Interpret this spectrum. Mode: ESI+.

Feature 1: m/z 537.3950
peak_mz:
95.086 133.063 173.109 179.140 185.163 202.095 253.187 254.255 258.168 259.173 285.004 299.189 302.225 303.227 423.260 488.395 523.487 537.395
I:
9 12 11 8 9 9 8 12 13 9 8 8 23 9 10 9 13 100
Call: Best ion formula, uncertain: C33H54NaO4+. Another ion of the same compound would help confirm this. RT = 12.1 min

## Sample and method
Species: Mus musculus
MS platform: maXis
Study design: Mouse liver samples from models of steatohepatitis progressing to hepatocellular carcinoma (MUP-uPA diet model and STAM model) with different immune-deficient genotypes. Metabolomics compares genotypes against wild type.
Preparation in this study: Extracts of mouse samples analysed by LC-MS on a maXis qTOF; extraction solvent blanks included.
Genotype: Rag1 knockout
Model: MUP-uPA
Dataset: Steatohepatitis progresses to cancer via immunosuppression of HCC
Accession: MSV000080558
